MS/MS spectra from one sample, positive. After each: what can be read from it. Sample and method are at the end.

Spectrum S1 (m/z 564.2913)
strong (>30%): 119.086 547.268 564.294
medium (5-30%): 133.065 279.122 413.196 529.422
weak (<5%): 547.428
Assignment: Best ion formula, uncertain: C33H42NO7+. It comes off at 1.5 min.
Fragment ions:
  119.086 = C9H11+
  133.065 = C9H9O+
  279.122 = C15H19O5+
  413.196 = C24H29O6+
  547.268 = C33H39O7+ loss of NH3
  564.294 = precursor

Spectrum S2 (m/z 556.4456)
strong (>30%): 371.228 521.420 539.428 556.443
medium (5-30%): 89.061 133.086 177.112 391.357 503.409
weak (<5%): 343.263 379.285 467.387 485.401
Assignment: Best ion formula, uncertain: C28H62NO9+. A better scan would help confirm this. It comes off at 1.6 min.

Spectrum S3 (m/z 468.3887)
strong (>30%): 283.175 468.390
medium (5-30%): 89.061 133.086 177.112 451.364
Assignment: [M+NH4]+ of C24H50O7; a weak lead is Hexaethylene glycol monododecyl ether, CCCCCCCCCCCCOCCOCCOCCOCCOCCOCCO or something close to it. Class: Organooxygen compounds. It comes off at 1.6 min.
Chance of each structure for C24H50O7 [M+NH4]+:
  Hexaethylene glycol monododecyl ether, CCCCCCCCCCCCOCCOCCOCCOCCOCCOCCO, p=27%
  CCCCCCCCCCC(C)OCCOCCOCCOCCOCCOCCO (in silico), p=4%
  CCCCCCCC(CCCC)OCCOCCOCCOCCOCCOCCO, p=3%
  something else, p=66%
Fragment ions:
  283.175 = C12H27O7+
  451.364 = C24H51O7+ loss of NH3
  468.390 = precursor

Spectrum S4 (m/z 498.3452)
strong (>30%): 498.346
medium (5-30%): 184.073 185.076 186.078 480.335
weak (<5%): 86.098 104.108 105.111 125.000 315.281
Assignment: Best ion formula, uncertain: C24H51NO7P+. The selected precursor is its M+2 isotope peak. It comes off at 1.6 min.

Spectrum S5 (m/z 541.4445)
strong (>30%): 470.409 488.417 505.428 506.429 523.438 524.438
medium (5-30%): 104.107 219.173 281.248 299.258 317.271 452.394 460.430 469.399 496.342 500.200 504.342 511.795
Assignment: Best ion formula, uncertain: C32H61O6+. Another ion of the same compound would help confirm this. It comes off at 1.8 min.

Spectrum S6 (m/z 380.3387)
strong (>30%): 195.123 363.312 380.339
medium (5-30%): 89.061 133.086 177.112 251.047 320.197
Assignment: Likely 3,6,9,12-Tetraoxatetracosan-1-ol, CCCCCCCCCCCCOCCOCCOCCOCCO or a close isomer (C20H42O5, [M+NH4]+). Class: Organooxygen compounds. It comes off at 1.8 min.
Chance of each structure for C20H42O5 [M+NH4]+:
  3,6,9,12-Tetraoxatetracosan-1-ol, CCCCCCCCCCCCOCCOCCOCCOCCO, p=79%
  2-[2-[2-[2-(3-methylundecoxy)ethoxy]ethoxy]ethoxy]ethanol, CCCCCCCCC(C)CCOCCOCCOCCOCCO, p=4%
  something else, p=17%
Fragment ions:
  195.123 = C8H19O5+
  363.312 = C20H43O5+ loss of NH3
  380.339 = precursor

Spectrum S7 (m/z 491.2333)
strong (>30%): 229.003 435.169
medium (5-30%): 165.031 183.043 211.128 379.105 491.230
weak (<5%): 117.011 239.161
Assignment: Best ion formula, uncertain: C23H41O7P2+. It comes off at 1.8 min.
Fragment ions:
  165.031 = C5H10O4P+
  229.003 = C5H11O6P2+
  435.169 = C19H33O7P2+ loss of C4H8
  491.230 = precursor

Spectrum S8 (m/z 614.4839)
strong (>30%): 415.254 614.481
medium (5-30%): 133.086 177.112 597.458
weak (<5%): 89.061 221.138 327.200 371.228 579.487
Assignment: C31H68NO10+; most likely C31H64O10 as [M+NH4]+. No structure assigned. It comes off at 1.9 min.
Chance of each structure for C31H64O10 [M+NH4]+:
  CCCCCCCCCCCCCOCCOCCOCCOCCOCCOCCOCCOCCOCCO, p=5%
  CCCCCCCC(CCCCC)OCCOCCOCCOCCOCCOCCOCCOCCOCCO, p=5%
  CCCCCCCCCCCC(C)OCCOCCOCCOCCOCCOCCOCCOCCOCCO (in silico), p=3%
  something else, p=87%
Fragment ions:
  133.086 = C6H13O3+
  177.112 = C8H17O4+
  221.138 = C10H21O5+
  327.200 = C14H31O8+
  371.228 = C16H35O9+
  415.254 = C18H39O10+
  597.458 = C31H65O10+ loss of NH3
  614.481 = precursor

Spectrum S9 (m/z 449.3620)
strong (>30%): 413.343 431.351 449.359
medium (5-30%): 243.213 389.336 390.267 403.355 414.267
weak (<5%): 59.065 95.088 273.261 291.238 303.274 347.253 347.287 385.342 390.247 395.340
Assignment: Tentative formulas, best first: C28H49O4+ 0.94. Top candidate: [M+H]+ of C28H48O4. Assuming C28H49O4+: fragments: 431.351 C28H47O3+, 413.343 C28H45O2+, 403.355 C27H47O2+, 243.213 C18H27+. Precursor loses H2O to 431.351, 2 H2O to 413.343, CH2O2 to 403.355. It comes off at 1.9 min.

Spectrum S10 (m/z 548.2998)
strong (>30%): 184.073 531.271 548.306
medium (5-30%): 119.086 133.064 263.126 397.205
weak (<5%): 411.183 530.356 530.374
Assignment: Low-mass fragments fit 119.086 C9H11+. It comes off at 1.9 min.

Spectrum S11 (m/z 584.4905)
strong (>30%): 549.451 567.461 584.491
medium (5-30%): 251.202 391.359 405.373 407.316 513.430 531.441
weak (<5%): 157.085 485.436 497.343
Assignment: C34H66NO6+; most likely C34H62O6 as [M+NH4]+. No structure assigned. It comes off at 1.9 min.
Chance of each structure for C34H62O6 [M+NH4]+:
  murisolinone, CCCCCCCCCCCC(O)C1CCC(C(O)CCCCCCCCCCC2CC(CC(C)=O)C(=O)O2)O1, p=43%
  something else, p=57%
Fragment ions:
  157.085 = C8H13O3+
  251.202 = C16H27O2+
  391.359 = C26H47O2+
  405.373 = C27H49O2+
  485.436 = C33H57O2+ loss of CH9NO4
  513.430 = C34H57O3+ loss of H9NO3
  531.441 = C34H59O4+ loss of 2 H2O + NH3
  549.451 = C34H61O5+ loss of H2O + NH3
  567.461 = C34H63O6+ loss of NH3
  584.491 = precursor

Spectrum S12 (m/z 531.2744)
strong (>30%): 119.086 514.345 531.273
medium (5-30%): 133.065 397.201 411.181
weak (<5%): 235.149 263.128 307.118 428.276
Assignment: Best ion formula, uncertain: C33H39O6+. Another ion of the same compound would help confirm this. It comes off at 2.0 min.

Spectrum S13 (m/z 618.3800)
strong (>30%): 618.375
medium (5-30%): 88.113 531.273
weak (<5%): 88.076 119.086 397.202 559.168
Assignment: Tentative formulas, best first: C38H52NO6+ 0.13. Low-mass fragments fit 119.086 C9H11+, 88.113 C5H14N+, 88.076 C4H10NO+. It comes off at 2.0 min.

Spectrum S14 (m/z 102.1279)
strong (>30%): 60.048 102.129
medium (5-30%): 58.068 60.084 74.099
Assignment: Best ion formula, uncertain: C6H16N+. It comes off at 2.0 min.

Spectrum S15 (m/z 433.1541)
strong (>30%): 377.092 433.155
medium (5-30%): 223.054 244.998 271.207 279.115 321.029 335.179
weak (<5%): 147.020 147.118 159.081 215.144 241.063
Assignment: Precursor loses C4H8 to 377.092, H3PO4 to 335.179. It comes off at 2.0 min.

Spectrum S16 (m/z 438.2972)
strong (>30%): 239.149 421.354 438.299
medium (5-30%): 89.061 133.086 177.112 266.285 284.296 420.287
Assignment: Best ion formula, uncertain: C21H45NO6P+. It comes off at 2.0 min.

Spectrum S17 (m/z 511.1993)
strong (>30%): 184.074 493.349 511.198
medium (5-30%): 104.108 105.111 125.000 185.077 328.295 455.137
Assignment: Precursor loses C4H8 to 455.137. Low-mass fragments fit 104.108 C5H14NO+. It comes off at 2.0 min.

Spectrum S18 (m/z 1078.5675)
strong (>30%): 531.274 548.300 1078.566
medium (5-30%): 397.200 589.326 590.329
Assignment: Best ion formula, uncertain: C66H80NO12+. Another ion of the same compound would help confirm this. Some main peaks are unassigned, so the spectrum may be mixed. It comes off at 2.1 min.

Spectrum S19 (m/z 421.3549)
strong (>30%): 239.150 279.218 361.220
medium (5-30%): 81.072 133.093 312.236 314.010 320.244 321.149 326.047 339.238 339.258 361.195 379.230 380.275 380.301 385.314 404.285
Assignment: Not annotated. It comes off at 2.1 min.

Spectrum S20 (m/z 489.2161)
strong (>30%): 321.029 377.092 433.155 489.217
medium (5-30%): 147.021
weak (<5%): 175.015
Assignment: Best ion formula, uncertain: C23H39O7P2+. Another ion of the same compound would help confirm this. It comes off at 2.1 min.
Fragment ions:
  147.021 = C5H8O3P+
  175.015 = C6H8O4P+
  321.029 = C11H15O7P2+
  377.092 = C15H23O7P2+
  433.155 = C19H31O7P2+ loss of C4H8
  489.217 = precursor

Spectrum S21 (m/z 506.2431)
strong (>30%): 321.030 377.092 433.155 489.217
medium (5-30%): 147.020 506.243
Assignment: C23H42NO7P2+; most likely C23H38O7P2 as [M+NH4]+. No structure assigned. It comes off at 2.2 min.
Chance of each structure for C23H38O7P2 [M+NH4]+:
  CC(C)(C)c1cc(C(C)(C)C)c(OP2OCC3(CO2)COP(=O)(O)OC3)c(C(C)(C)C)c1 (in silico), p=18%
  something else, p=82%
Fragment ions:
  147.020 = C5H8O3P+
  321.030 = C11H15O7P2+
  377.092 = C15H23O7P2+
  433.155 = C19H31O7P2+ loss of C4H11N
  489.217 = C23H39O7P2+ loss of NH3
  506.243 = precursor

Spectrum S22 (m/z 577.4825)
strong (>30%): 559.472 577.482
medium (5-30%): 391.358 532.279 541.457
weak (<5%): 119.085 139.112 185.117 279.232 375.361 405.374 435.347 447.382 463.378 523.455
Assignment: Best ion formula, uncertain: C36H65O5+. This spectrum alone may not be enough to confirm it. It comes off at 2.2 min.
Fragment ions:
  119.085 = C9H11+
  139.112 = C9H15O+
  185.117 = C10H17O3+
  279.232 = C18H31O2+
  375.361 = C26H47O+
  391.358 = C26H47O2+
  405.374 = C27H49O2+
  435.347 = C27H47O4+
  447.382 = C29H51O3+
  463.378 = C29H51O4+
  523.455 = C36H59O2+ loss of 3 H2O
  559.472 = C36H63O4+ loss of H2O
  577.482 = precursor

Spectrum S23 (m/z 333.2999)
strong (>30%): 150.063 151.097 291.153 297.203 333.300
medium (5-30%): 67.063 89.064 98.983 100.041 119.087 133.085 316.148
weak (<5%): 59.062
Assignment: Best ion formula, uncertain: C19H41O4+. It comes off at 2.2 min.

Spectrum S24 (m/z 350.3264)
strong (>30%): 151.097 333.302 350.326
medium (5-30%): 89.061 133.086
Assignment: [M+NH4]+ of C19H40O4; a weak lead is 2-[2-(2-tridecoxyethoxy)ethoxy]ethanol, CCCCCCCCCCCCCOCCOCCOCCO or something close to it. Class: Organooxygen compounds. It comes off at 2.2 min.
Chance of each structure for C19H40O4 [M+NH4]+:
  2-[2-(2-tridecoxyethoxy)ethoxy]ethanol, CCCCCCCCCCCCCOCCOCCOCCO, p=51%
  something else, p=49%
Fragment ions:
  151.097 = C6H15O4+
  333.302 = C19H41O4+ loss of NH3
  350.326 = precursor

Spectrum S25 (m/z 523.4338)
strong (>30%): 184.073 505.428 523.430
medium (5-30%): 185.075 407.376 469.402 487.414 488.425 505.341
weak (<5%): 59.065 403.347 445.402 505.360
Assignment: Precursor loses 2 H2O to 487.414, 3 H2O to 469.402. It comes off at 2.3 min.

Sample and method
Species: Homo sapiens
Method: positive mode
Clinical group: Sudden Infant Death Syndrome
Material: postmortem serum
Title: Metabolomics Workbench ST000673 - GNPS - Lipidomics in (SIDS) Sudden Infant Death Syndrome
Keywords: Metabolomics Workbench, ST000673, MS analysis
